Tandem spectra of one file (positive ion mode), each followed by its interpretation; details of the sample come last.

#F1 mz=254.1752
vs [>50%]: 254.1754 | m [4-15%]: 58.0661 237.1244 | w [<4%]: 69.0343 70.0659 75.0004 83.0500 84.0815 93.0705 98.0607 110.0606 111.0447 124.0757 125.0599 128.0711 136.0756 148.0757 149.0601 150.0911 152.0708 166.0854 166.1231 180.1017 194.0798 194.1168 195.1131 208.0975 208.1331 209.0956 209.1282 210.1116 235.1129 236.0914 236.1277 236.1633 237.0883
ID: Tentative composition C14H24NO3+. Estimated probability 0.72. Retention time: 161 s.
Annotated peaks: 58.0661 C3H8N+; 69.0343 C4H5O+; 70.0659 C4H8N+; 83.0500 C5H7O+; 84.0815 C5H10N+; 93.0705 C7H9+; 98.0607 C5H8NO+; 110.0606 C6H8NO+; 111.0447 C6H7O2+; 124.0757 C7H10NO+; 125.0599 C7H9O2+; 128.0711 C6H10NO2+; 136.0756 C8H10NO+; 150.0911 C9H12NO+; 152.0708 C8H10NO2+; 166.1231 C10H16NO+; 180.1017 C10H14NO2+; 208.1331 C12H18NO2+; 254.1754 C14H24NO3+ precursor

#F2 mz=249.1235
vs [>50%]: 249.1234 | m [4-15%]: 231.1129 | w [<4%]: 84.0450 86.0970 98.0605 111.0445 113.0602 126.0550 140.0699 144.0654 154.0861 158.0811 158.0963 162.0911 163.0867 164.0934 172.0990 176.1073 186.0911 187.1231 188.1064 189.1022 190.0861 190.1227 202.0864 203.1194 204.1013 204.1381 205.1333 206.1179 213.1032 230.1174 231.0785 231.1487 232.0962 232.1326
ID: Ion C13H17N2O3+, likely [M+H]+ of C13H16N2O3; structure open. Estimated probability 0.84. Retention time: 162 s.
Annotated peaks: 84.0450 C4H6NO+; 86.0970 C5H12N+; 98.0605 C5H8NO+; 111.0445 C6H7O2+; 113.0602 C6H9O2+; 126.0550 C6H8NO2+; 144.0654 C6H10NO3+; 154.0861 C8H12NO2+; 158.0811 C7H12NO3+; 158.0963 C11H12N+; 162.0911 C10H12NO+; 163.0867 C9H11N2O+; 172.0990 C11H12N2+•; 176.1073 C11H14NO+; 186.0911 C12H12NO+; 187.1231 C12H15N2+; 189.1022 C11H13N2O+; 190.0861 C11H12NO2+; 190.1227 C12H16NO+; 202.0864 C12H12NO2+; 203.1194 C12H15N2O+; 205.1333 C12H17N2O+; 206.1179 C12H16NO2+; 213.1032 C13H13N2O+; 231.1129 C13H15N2O2+; 249.1234 C13H17N2O3+ precursor

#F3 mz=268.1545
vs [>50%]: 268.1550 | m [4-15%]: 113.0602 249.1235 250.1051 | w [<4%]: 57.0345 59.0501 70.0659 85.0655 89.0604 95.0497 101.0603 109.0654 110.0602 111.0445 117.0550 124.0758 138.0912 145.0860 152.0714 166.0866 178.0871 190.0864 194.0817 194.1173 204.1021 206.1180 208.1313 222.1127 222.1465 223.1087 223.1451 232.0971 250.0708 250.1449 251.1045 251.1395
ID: Tentative composition C14H22NO4+. Estimated probability 0.75. Retention time: 165 s.
Annotated peaks: 57.0345 C3H5O+; 59.0501 C3H7O+; 70.0659 C4H8N+; 85.0655 C5H9O+; 95.0497 C6H7O+; 101.0603 C5H9O2+; 109.0654 C7H9O+; 110.0602 C6H8NO+; 111.0445 C6H7O2+; 113.0602 C6H9O2+; 117.0550 C5H9O3+; 124.0758 C7H10NO+; 138.0912 C8H12NO+; 145.0860 C7H13O3+; 152.0714 C8H10NO2+; 166.0866 C9H12NO2+; 178.0871 C10H12NO2+; 190.0864 C11H12NO2+; 194.0817 C10H12NO3+; 194.1173 C11H16NO2+; 204.1021 C12H14NO2+; 206.1180 C12H16NO2+; 222.1127 C12H16NO3+; 250.1449 C14H20NO3+; 268.1550 C14H22NO4+ precursor

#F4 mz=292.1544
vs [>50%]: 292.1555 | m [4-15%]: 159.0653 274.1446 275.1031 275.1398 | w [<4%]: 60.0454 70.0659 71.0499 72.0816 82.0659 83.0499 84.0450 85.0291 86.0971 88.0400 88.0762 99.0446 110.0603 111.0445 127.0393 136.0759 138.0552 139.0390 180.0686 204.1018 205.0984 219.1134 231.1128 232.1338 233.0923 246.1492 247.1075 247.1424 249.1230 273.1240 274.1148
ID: Tentative composition C16H22NO4+. Estimated probability 0.88. Retention time: 165 s.
Annotated peaks: 60.0454 C2H6NO+; 70.0659 C4H8N+; 71.0499 C4H7O+; 72.0816 C4H10N+; 82.0659 C5H8N+; 83.0499 C5H7O+; 84.0450 C4H6NO+; 85.0291 C4H5O2+; 86.0971 C5H12N+; 88.0400 C3H6NO2+; 88.0762 C4H10NO+; 99.0446 C5H7O2+; 110.0603 C6H8NO+; 111.0445 C6H7O2+; 127.0393 C6H7O3+; 136.0759 C8H10NO+; 138.0552 C7H8NO2+; 139.0390 C7H7O3+; 159.0653 C7H11O4+; 204.1018 C12H14NO2+; 232.1338 C14H18NO2+; 246.1492 C15H20NO2+; 274.1446 C16H20NO3+; 292.1555 C16H22NO4+ precursor

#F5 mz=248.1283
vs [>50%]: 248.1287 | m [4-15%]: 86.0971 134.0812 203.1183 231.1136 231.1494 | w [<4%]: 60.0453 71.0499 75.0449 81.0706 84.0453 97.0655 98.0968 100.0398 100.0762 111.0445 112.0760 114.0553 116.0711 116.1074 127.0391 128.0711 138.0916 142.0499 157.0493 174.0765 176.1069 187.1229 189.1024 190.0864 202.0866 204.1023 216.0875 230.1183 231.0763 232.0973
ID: Tentative composition C14H18NO3+. Estimated probability 0.82. Retention time: 166 s.
Annotated peaks: 60.0453 C2H6NO+; 71.0499 C4H7O+; 75.0449 C3H7O2+; 81.0706 C6H9+; 84.0453 C4H6NO+; 86.0971 C5H12N+; 97.0655 C6H9O+; 98.0968 C6H12N+; 100.0398 C4H6NO2+; 100.0762 C5H10NO+; 111.0445 C6H7O2+; 112.0760 C6H10NO+; 114.0553 C5H8NO2+; 116.0711 C5H10NO2+; 116.1074 C6H14NO+; 127.0391 C6H7O3+; 128.0711 C6H10NO2+; 134.0812 C5H12NO3+; 138.0916 C8H12NO+; 142.0499 C6H8NO3+; 176.1069 C11H14NO+; 190.0864 C11H12NO2+; 202.0866 C12H12NO2+; 204.1023 C12H14NO2+; 230.1183 C14H16NO2+; 232.0973 C13H14NO3+; 248.1287 C14H18NO3+ precursor

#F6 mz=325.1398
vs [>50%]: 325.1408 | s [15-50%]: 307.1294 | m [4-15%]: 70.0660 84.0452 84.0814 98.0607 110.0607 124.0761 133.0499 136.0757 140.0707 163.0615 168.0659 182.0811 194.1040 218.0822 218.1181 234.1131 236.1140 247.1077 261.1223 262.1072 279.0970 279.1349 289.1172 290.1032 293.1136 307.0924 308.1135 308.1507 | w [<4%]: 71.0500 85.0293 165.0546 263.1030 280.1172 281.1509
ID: Ion C15H21N2O6+, likely [M+H]+ of C15H20N2O6; structure open. Estimated probability 0.83. Retention time: 167 s.
Annotated peaks: 70.0660 C4H8N+; 71.0500 C4H7O+; 84.0452 C4H6NO+; 84.0814 C5H10N+; 85.0293 C4H5O2+; 98.0607 C5H8NO+; 110.0607 C6H8NO+; 124.0761 C7H10NO+; 133.0499 C5H9O4+; 136.0757 C8H10NO+; 140.0707 C7H10NO2+; 163.0615 C6H11O5+; 165.0546 C9H9O3+; 168.0659 C8H10NO3+; 182.0811 C9H12NO3+; 218.0822 C12H12NO3+; 218.1181 C13H16NO2+; 234.1131 C13H16NO3+; 236.1140 C9H18NO6+; 247.1077 C13H15N2O3+; 262.1072 C14H16NO4+; 263.1030 C13H15N2O4+; 279.1349 C14H19N2O4+; 281.1509 C14H21N2O4+; 290.1032 C15H16NO5+; 293.1136 C14H17N2O5+; 307.1294 C15H19N2O5+; 308.1135 C15H18NO6+; 325.1408 C15H21N2O6+ precursor

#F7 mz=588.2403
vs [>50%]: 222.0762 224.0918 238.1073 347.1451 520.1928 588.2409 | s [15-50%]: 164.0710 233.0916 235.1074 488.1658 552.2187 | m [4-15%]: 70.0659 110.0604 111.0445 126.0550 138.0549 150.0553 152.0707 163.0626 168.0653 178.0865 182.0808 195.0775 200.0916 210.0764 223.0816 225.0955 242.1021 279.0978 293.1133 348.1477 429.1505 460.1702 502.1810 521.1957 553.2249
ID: Low-mass fragments fit 152.0707 C8H10NO2+, 126.0550 C6H8NO2+, 111.0445 C6H7O2+, 110.0604 C6H8NO+, 70.0659 C4H8N+. Retention time: 167 s.

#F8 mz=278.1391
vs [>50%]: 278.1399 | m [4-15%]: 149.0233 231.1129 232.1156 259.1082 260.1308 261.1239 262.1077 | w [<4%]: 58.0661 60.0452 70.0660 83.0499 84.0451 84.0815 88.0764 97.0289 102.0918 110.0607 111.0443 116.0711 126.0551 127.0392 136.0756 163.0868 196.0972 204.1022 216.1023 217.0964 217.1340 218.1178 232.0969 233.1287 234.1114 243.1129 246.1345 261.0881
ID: The ion is C15H20NO4+. A better scan would help confirm this. Retention time: 167 s.

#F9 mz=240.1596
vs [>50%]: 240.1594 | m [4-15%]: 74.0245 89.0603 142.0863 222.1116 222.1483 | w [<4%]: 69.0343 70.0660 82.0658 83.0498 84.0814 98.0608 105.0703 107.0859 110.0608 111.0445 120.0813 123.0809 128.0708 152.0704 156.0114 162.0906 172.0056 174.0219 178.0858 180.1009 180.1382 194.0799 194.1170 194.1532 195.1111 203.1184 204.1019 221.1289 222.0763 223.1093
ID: Ion C13H22NO3+, likely [M+H]+ of C13H21NO3; structure open. Retention time: 167 s.

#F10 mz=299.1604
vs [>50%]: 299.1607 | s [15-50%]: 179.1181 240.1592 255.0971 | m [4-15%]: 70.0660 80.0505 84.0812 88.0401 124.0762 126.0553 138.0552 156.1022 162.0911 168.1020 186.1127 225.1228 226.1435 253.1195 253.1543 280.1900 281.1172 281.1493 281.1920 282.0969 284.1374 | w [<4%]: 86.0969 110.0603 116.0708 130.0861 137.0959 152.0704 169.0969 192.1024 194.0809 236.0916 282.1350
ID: Ion C14H23N2O5+, likely [M+H]+ of C14H22N2O5; structure open. Estimated probability 0.85. Retention time: 168 s.
Annotated peaks: 70.0660 C4H8N+; 80.0505 C5H6N+; 84.0812 C5H10N+; 86.0969 C5H12N+; 88.0401 C3H6NO2+; 110.0603 C6H8NO+; 116.0708 C5H10NO2+; 124.0762 C7H10NO+; 126.0553 C6H8NO2+; 130.0861 C6H12NO2+; 137.0959 C9H13O+; 138.0552 C7H8NO2+; 152.0704 C8H10NO2+; 156.1022 C8H14NO2+; 162.0911 C10H12NO+; 168.1020 C9H14NO2+; 169.0969 C8H13N2O2+; 179.1181 C10H15N2O+; 186.1127 C9H16NO3+; 192.1024 C11H14NO2+; 194.0809 C10H12NO3+; 226.1435 C12H20NO3+; 236.0916 C12H14NO4+; 240.1592 C13H22NO3+; 253.1195 C12H17N2O4+; 282.1350 C14H20NO5+; 284.1374 C13H20N2O5+•; 299.1607 C14H23N2O5+ precursor

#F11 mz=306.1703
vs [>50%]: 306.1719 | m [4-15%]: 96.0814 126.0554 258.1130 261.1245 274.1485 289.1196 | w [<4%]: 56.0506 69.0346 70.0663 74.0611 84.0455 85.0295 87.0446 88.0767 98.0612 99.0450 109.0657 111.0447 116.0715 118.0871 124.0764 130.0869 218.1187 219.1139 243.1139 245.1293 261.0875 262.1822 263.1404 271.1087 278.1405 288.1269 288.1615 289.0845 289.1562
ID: Ion C17H24NO4+, likely [M+H]+ of C17H23NO4; structure open. A better scan would help confirm this. Estimated probability 0.82. Retention time: 168 s.
Annotated peaks: 56.0506 C3H6N+; 69.0346 C4H5O+; 70.0663 C4H8N+; 74.0611 C3H8NO+; 84.0455 C4H6NO+; 85.0295 C4H5O2+; 87.0446 C4H7O2+; 88.0767 C4H10NO+; 96.0814 C6H10N+; 98.0612 C5H8NO+; 99.0450 C5H7O2+; 109.0657 C7H9O+; 111.0447 C6H7O2+; 116.0715 C5H10NO2+; 118.0871 C5H12NO2+; 124.0764 C7H10NO+; 126.0554 C6H8NO2+; 130.0869 C6H12NO2+; 218.1187 C13H16NO2+; 258.1130 C15H16NO3+; 278.1405 C15H20NO4+; 306.1719 C17H24NO4+ precursor

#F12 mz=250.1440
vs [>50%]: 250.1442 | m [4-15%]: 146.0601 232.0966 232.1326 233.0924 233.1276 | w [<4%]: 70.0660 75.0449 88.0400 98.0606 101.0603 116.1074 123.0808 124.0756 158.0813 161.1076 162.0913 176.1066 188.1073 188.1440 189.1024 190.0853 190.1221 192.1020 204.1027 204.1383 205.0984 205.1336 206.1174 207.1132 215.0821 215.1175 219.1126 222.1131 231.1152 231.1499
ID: The ion is C14H20NO3+. Retention time: 168 s.

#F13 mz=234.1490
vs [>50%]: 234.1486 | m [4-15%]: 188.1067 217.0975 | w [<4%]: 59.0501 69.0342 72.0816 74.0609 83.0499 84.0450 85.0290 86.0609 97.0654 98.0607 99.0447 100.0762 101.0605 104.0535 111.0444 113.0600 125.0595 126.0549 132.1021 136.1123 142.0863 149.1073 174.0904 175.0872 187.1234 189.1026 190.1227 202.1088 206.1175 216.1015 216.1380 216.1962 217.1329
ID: The ion is C14H20NO2+. Estimated probability 1.00. Retention time: 168 s.
Annotated peaks: 59.0501 C3H7O+; 69.0342 C4H5O+; 72.0816 C4H10N+; 74.0609 C3H8NO+; 83.0499 C5H7O+; 84.0450 C4H6NO+; 85.0290 C4H5O2+; 86.0609 C4H8NO+; 97.0654 C6H9O+; 98.0607 C5H8NO+; 99.0447 C5H7O2+; 100.0762 C5H10NO+; 101.0605 C5H9O2+; 111.0444 C6H7O2+; 113.0600 C6H9O2+; 125.0595 C7H9O2+; 126.0549 C6H8NO2+; 132.1021 C6H14NO2+; 136.1123 C9H14N+; 142.0863 C7H12NO2+; 188.1067 C12H14NO+; 190.1227 C12H16NO+; 206.1175 C12H16NO2+; 216.1380 C14H18NO+; 234.1486 C14H20NO2+ precursor

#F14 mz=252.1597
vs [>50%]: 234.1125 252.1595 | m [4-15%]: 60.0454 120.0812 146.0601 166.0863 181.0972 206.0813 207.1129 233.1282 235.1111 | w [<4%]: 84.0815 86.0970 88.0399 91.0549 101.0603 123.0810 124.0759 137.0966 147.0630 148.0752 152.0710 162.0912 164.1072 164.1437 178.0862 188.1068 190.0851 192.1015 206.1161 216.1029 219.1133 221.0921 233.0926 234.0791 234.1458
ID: The ion is C14H22NO3+. This ion alone may not settle the call. Retention time: 169 s.

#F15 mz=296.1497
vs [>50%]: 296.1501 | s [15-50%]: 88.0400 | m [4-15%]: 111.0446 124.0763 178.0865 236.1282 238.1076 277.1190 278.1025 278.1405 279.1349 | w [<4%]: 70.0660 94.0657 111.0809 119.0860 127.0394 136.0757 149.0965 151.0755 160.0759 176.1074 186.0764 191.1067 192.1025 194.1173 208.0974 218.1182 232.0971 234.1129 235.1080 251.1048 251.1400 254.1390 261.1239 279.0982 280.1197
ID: Tentative composition C15H22NO5+. Estimated probability 0.80. Retention time: 169 s.
Annotated peaks: 70.0660 C4H8N+; 88.0400 C3H6NO2+; 94.0657 C6H8N+; 111.0446 C6H7O2+; 111.0809 C7H11O+; 119.0860 C9H11+; 124.0763 C7H10NO+; 127.0394 C6H7O3+; 136.0757 C8H10NO+; 149.0965 C10H13O+; 151.0755 C9H11O2+; 160.0759 C10H10NO+; 176.1074 C11H14NO+; 178.0865 C10H12NO2+; 186.0764 C8H12NO4+; 191.1067 C12H15O2+; 192.1025 C11H14NO2+; 194.1173 C11H16NO2+; 208.0974 C11H14NO3+; 218.1182 C13H16NO2+; 232.0971 C13H14NO3+; 234.1129 C13H16NO3+; 236.1282 C13H18NO3+; 238.1076 C12H16NO4+; 254.1390 C13H20NO4+; 278.1405 C15H20NO4+; 280.1197 C14H18NO5+; 296.1501 C15H22NO5+ precursor

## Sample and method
Source given for the study: environmental samples
This injection: material: algae extract 15% in marine DOM; method: laboratory 12; extract: PPL solid-phase extraction
Study: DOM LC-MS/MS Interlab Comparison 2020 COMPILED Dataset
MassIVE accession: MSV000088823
